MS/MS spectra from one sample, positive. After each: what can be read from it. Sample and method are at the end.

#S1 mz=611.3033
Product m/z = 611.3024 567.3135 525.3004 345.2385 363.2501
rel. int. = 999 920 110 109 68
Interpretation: Ion C29H48NaO12+, likely [M+Na]+ of C29H48O12; structure open. This scan alone may not settle the call. Estimated probability 0.88. Eluted at 6.1 min.
Peak formulas, by exact mass: 611.3024 C29H48NaO12+ precursor; 567.3135 C28H48NaO10+ (loss of CO2); 363.2501 C20H36NaO4+

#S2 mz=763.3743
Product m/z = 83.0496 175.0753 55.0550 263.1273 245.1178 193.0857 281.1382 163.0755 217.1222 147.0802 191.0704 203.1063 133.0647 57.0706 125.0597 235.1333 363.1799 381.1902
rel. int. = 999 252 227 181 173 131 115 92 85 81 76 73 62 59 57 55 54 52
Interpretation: Fragments with one fitting formula: 83.0496 C5H7O+, 57.0706 C4H9+, 55.0550 C4H7+. Eluted at 6.2 min.

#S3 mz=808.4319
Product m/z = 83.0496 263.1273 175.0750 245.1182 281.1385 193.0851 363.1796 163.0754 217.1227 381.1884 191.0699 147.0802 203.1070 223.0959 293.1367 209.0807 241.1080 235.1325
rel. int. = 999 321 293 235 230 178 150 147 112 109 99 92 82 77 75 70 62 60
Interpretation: Fragments with one fitting formula: 83.0496 C5H7O+. Eluted at 6.3 min.

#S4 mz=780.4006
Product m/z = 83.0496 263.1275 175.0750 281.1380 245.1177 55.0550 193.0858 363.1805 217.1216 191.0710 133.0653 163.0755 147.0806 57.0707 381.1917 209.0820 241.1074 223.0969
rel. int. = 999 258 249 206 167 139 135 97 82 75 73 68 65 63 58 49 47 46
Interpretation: Fragments with one fitting formula: 83.0496 C5H7O+, 57.0707 C4H9+, 55.0550 C4H7+. Eluted at 6.3 min.

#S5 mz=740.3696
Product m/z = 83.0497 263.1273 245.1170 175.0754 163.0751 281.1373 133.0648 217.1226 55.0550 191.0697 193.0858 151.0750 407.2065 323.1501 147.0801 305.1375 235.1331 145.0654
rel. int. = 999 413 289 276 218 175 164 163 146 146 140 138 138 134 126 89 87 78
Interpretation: Candidate ion formulas, none certain: C33H58NO17+ (96% of fragment height). If right, neutral C33H54O17, [M+NH4]+. If C33H58NO17+: main product ions: 323.1501 C17H23O6+, 305.1375 C17H21O5+, 281.1373 C15H21O5+, 263.1273 C15H19O4+, 245.1170 C15H17O3+, 235.1331 C14H19O3+, 217.1226 C14H17O2+, 193.0858 C11H13O3+, 191.0697 C11H11O3+, 175.0754 C11H11O2+, 163.0751 C10H11O2+, 151.0750 C9H11O2+, 147.0801 C10H11O+, 145.0654 C10H9O+, 133.0648 C9H9O+, 83.0497 C5H7O+, 55.0550 C4H7+. Eluted at 6.3 min.

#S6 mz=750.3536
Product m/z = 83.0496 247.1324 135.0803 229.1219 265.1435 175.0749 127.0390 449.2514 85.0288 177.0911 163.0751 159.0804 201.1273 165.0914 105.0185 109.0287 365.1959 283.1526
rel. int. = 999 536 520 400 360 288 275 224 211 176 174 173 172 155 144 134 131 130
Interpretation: Tentative composition C34H56NO17+. Estimated probability 0.57. Eluted at 6.3 min.
Peak formulas, by exact mass: 365.1959 C20H29O6+; 265.1435 C15H21O4+; 247.1324 C15H19O3+; 229.1219 C15H17O2+; 201.1273 C14H17O+; 177.0911 C11H13O2+; 175.0749 C11H11O2+; 165.0914 C10H13O2+; 163.0751 C10H11O2+; 159.0804 C11H11O+; 135.0803 C9H11O+; 127.0390 C6H7O3+; 109.0287 C6H5O2+; 105.0185 C3H5O4+; 85.0288 C4H5O2+; 83.0496 C5H7O+

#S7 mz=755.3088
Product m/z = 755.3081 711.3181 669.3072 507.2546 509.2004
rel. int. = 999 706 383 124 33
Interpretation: Neutral losses: CO2 to 711.3181, C3H2O3 to 669.3072. Candidate ion formulas, none certain: C31H51N2O19+ (84% of fragment height); C29H56O20P+ (84% of fragment height); C34H52NaO17+ (84% of fragment height). Eluted at 6.3 min.

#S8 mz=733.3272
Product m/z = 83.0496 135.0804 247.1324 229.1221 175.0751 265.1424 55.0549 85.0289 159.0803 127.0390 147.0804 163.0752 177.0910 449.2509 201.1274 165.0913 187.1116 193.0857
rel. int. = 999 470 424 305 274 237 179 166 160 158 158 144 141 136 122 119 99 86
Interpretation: Tentative composition C34H53O17+. Estimated probability 0.57. Eluted at 6.3 min.
Peak formulas, by exact mass: 265.1424 C15H21O4+; 247.1324 C15H19O3+; 229.1221 C15H17O2+; 201.1274 C14H17O+; 193.0857 C11H13O3+; 187.1116 C13H15O+; 177.0910 C11H13O2+; 175.0751 C11H11O2+; 165.0913 C10H13O2+; 163.0752 C10H11O2+; 159.0803 C11H11O+; 147.0804 C10H11O+; 135.0804 C9H11O+; 127.0390 C6H7O3+; 85.0289 C4H5O2+; 83.0496 C5H7O+; 55.0549 C4H7+

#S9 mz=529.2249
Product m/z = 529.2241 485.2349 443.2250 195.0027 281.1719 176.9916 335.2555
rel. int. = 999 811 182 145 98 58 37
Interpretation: Neutral losses: CO2 to 485.2349, C3H2O3 to 443.2250. Eluted at 6.3 min.

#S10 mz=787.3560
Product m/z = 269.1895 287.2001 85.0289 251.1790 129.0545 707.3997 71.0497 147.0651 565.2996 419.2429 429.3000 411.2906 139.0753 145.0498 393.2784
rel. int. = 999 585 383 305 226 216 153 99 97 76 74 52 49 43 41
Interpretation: Ion C38H59O15S+, likely [M+H]+ of C38H58O15S; structure open. Likely class: Steroids and steroid derivatives. Estimated probability 0.85. Eluted at 6.3 min.
Ranked candidates for C38H58O15S [M+H]+: C=C1CCC2(OC1)OC1CC3C4CC=C5CC(O)CC(OC6OCC(OS(=O)(=O)O)C(O)C6OC6OC(C)C(O)C(O)C6O)C5(C)C4CCC3(C)C1C2C 43%; C=C1COC2(CC1O)OC1CC3C4CC=C5CC(O)CC(OC6OCC(S(=O)(=O)O)C(O)C6OC6OC(C)C(O)C(O)C6O)C5(C)C4CCC3(C)C1C2C 3%; not listed 54%
Peak formulas, by exact mass: 707.3997 C38H59O12+ (loss of SO3); 565.2996 C30H45O10+; 429.3000 C27H41O4+; 411.2906 C27H39O3+; 393.2784 C27H37O2+; 287.2001 C19H27O2+; 269.1895 C19H25O+; 251.1790 C19H23+; 147.0651 C6H11O4+; 145.0498 C6H9O4+; 139.0753 C8H11O2+; 129.0545 C6H9O3+; 85.0289 C4H5O2+; 71.0497 C4H7O+

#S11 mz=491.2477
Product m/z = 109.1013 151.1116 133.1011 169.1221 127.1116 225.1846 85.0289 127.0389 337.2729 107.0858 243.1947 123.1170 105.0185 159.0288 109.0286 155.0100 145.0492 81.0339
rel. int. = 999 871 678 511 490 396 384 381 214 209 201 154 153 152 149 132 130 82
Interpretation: Tentative composition C23H39O11+. Estimated probability 0.72. Eluted at 6.6 min.
Peak formulas, by exact mass: 243.1947 C14H27O3+; 225.1846 C14H25O2+; 169.1221 C10H17O2+; 159.0288 C6H7O5+; 151.1116 C10H15O+; 145.0492 C6H9O4+; 133.1011 C10H13+; 127.1116 C8H15O+; 127.0389 C6H7O3+; 123.1170 C9H15+; 109.1013 C8H13+; 109.0286 C6H5O2+; 107.0858 C8H11+; 105.0185 C3H5O4+; 85.0289 C4H5O2+; 81.0339 C5H5O+

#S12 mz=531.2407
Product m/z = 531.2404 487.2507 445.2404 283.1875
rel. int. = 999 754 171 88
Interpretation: Neutral losses: CO2 to 487.2507, C3H2O3 to 445.2404. Eluted at 6.6 min.

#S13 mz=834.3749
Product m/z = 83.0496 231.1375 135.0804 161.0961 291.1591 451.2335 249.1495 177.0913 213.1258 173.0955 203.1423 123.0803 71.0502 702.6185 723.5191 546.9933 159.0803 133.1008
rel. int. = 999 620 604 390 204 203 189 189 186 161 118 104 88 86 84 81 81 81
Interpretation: Fragments with one fitting formula: 133.1008 C10H13+, 83.0496 C5H7O+. Eluted at 6.7 min.

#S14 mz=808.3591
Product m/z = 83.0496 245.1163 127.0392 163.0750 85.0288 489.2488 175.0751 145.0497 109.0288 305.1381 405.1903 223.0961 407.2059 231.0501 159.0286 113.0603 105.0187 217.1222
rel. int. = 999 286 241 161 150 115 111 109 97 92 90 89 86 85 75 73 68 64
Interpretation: Ion C36H58NO19+, likely [M+NH4]+ of C36H54O19; structure open. Estimated probability 0.83. Eluted at 6.7 min.
Peak formulas, by exact mass: 489.2488 C27H37O8+; 407.2059 C22H31O7+; 405.1903 C22H29O7+; 305.1381 C17H21O5+; 245.1163 C15H17O3+; 231.0501 C9H11O7+; 223.0961 C12H15O4+; 217.1222 C14H17O2+; 175.0751 C11H11O2+; 163.0750 C10H11O2+; 159.0286 C6H7O5+; 145.0497 C6H9O4+; 127.0392 C6H7O3+; 113.0603 C6H9O2+; 109.0288 C6H5O2+; 105.0187 C3H5O4+; 85.0288 C4H5O2+; 83.0496 C5H7O+

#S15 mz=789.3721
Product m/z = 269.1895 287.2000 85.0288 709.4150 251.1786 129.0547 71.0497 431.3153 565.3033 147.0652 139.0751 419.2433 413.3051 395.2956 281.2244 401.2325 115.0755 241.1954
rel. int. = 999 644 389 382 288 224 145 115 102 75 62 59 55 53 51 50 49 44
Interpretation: Ion C38H61O15S+, likely [M+H]+ of C38H60O15S; structure open. Estimated probability 0.72. Eluted at 6.7 min.
Ranked candidates for C38H60O15S [M+H]+: CC1CCC2(OC1)OC1CC3C4CC=C5CC(O)CC(OC6OCC(OS(=O)(=O)O)C(O)C6OC6OC(C)C(O)C(O)C6O)C5(C)C4CCC3(C)C1C2C 10%; not listed 90%
Peak formulas, by exact mass: 709.4150 C38H61O12+ (loss of SO3); 431.3153 C27H43O4+; 419.2433 C24H35O6+; 413.3051 C27H41O3+; 401.2325 C24H33O5+; 395.2956 C27H39O2+; 287.2000 C19H27O2+; 269.1895 C19H25O+; 251.1786 C19H23+; 241.1954 C18H25+; 147.0652 C6H11O4+; 139.0751 C8H11O2+; 129.0547 C6H9O3+; 115.0755 C6H11O2+; 85.0288 C4H5O2+; 71.0497 C4H7O+

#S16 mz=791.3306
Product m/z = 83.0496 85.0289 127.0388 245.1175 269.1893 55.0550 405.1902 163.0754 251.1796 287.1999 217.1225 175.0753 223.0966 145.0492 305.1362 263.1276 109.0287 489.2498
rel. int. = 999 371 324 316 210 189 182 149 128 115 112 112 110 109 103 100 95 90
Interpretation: Tentative composition C36H55O19+. Another ion of the same compound would help confirm this. Estimated probability 0.61. Eluted at 6.7 min.
Peak formulas, by exact mass: 489.2498 C27H37O8+; 405.1902 C22H29O7+; 287.1999 C19H27O2+; 269.1893 C19H25O+; 263.1276 C15H19O4+; 251.1796 C19H23+; 245.1175 C15H17O3+; 223.0966 C12H15O4+; 217.1225 C14H17O2+; 175.0753 C11H11O2+; 163.0754 C10H11O2+; 145.0492 C6H9O4+; 127.0388 C6H7O3+; 109.0287 C6H5O2+; 85.0289 C4H5O2+; 83.0496 C5H7O+; 55.0550 C4H7+

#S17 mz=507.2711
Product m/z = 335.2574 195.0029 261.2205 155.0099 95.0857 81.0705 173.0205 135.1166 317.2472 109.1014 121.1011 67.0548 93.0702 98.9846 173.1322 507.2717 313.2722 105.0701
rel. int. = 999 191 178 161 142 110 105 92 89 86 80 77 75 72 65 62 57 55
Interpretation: Likely the lipid LPG 18:3 (C24H43O9P, [M+H]+). Estimated probability 0.88. Eluted at 6.8 min.
Peak formulas, by exact mass: 507.2717 C24H44O9P+ precursor; 335.2574 C21H35O3+; 317.2472 C21H33O2+; 261.2205 C18H29O+; 173.1322 C13H17+; 173.0205 C3H10O6P+; 155.0099 C3H8O5P+; 135.1166 C10H15+; 121.1011 C9H13+; 109.1014 C8H13+; 105.0701 C8H9+; 98.9846 H4O4P+; 95.0857 C7H11+; 93.0702 C7H9+; 81.0705 C6H9+; 67.0548 C5H7+

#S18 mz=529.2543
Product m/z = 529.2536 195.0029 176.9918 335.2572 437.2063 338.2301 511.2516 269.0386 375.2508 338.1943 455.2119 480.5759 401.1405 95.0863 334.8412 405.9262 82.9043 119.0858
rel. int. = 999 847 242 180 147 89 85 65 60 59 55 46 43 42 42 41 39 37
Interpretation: A weak lead: LPG 18:3, C24H43O9P, [M+Na]+. Estimated probability 0.52. Eluted at 6.8 min.
Peak formulas, by exact mass: 529.2536 C24H43NaO9P+ precursor; 437.2063 C21H35NaO6P+ (loss of C3H8O3); 375.2508 C21H36NaO4+; 195.0029 C3H9NaO6P+; 176.9918 C3H7NaO5P+; 119.0858 C9H11+; 95.0863 C7H11+

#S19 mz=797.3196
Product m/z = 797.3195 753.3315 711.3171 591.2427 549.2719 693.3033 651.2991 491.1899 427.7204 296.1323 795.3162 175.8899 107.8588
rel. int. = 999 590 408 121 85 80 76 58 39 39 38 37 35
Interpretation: Tentative composition C36H54NaO18+. Estimated probability 0.55. Eluted at 6.9 min.
Peak formulas, by exact mass: 753.3315 C35H54NaO16+ (loss of CO2); 711.3171 C33H52NaO15+ (loss of C3H2O3); 549.2719 C29H41O10+

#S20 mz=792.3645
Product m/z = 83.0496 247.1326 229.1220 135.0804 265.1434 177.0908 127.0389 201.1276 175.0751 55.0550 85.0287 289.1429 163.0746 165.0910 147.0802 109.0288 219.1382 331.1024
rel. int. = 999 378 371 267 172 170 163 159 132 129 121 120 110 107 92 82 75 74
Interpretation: Fragments with one fitting formula: 109.0288 C6H5O2+, 85.0287 C4H5O2+, 83.0496 C5H7O+, 55.0550 C4H7+. Eluted at 6.9 min.

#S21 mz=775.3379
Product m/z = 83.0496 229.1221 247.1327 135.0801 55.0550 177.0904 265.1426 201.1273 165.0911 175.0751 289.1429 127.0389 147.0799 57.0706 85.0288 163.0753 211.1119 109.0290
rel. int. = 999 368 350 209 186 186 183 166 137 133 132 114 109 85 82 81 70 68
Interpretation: Fragments with one fitting formula: 109.0290 C6H5O2+, 85.0288 C4H5O2+, 83.0496 C5H7O+, 57.0706 C4H9+, 55.0550 C4H7+. Eluted at 6.9 min.

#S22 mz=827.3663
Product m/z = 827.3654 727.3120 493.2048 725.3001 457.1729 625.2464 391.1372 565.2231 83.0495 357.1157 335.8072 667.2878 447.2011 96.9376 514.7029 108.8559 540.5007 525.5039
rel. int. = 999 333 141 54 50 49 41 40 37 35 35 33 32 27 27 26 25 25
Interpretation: Tentative composition C38H60NaO18+. Estimated probability 0.68. Eluted at 7.0 min.
Peak formulas, by exact mass: 827.3654 C38H60NaO18+ precursor; 727.3120 C33H52NaO16+; 565.2231 C26H38NaO12+; 457.1729 C21H29O11+; 357.1157 C14H22NaO9+; 83.0495 C5H7O+

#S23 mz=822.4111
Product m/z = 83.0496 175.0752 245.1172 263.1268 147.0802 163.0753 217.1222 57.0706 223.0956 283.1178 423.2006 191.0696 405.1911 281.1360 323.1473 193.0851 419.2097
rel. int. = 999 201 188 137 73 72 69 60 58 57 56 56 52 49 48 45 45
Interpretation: Tentative composition C38H64NO18+. Estimated probability 0.66. Eluted at 7.0 min.
Peak formulas, by exact mass: 423.2006 C22H31O8+; 405.1911 C22H29O7+; 283.1178 C14H19O6+; 263.1268 C15H19O4+; 245.1172 C15H17O3+; 223.0956 C12H15O4+; 217.1222 C14H17O2+; 191.0696 C11H11O3+; 175.0752 C11H11O2+; 163.0753 C10H11O2+; 147.0802 C10H11O+; 83.0496 C5H7O+; 57.0706 C4H9+

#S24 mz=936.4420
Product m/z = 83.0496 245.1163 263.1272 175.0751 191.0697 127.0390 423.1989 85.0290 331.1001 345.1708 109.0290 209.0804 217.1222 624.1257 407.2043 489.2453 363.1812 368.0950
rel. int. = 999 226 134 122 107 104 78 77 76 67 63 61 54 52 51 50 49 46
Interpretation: Fragments with one fitting formula: 127.0390 C6H7O3+, 109.0290 C6H5O2+, 85.0290 C4H5O2+, 83.0496 C5H7O+. Eluted at 7.2 min.

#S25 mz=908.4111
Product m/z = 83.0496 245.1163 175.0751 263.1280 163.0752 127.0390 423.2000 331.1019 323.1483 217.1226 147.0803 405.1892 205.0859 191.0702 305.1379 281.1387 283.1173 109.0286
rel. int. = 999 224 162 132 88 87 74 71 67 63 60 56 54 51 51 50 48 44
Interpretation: Tentative composition C41H66NO21+. Estimated probability 0.82. Eluted at 7.2 min.
Peak formulas, by exact mass: 423.2000 C22H31O8+; 405.1892 C22H29O7+; 331.1019 C14H19O9+; 323.1483 C17H23O6+; 305.1379 C17H21O5+; 283.1173 C14H19O6+; 281.1387 C15H21O5+; 263.1280 C15H19O4+; 245.1163 C15H17O3+; 217.1226 C14H17O2+; 205.0859 C12H13O3+; 191.0702 C11H11O3+; 175.0751 C11H11O2+; 163.0752 C10H11O2+; 147.0803 C10H11O+; 127.0390 C6H7O3+; 109.0286 C6H5O2+; 83.0496 C5H7O+

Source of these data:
Species: Senecio
Instrument: Orbitrap Fusion
Material: leaf
Setting: botanical garden, adult live plants
Project: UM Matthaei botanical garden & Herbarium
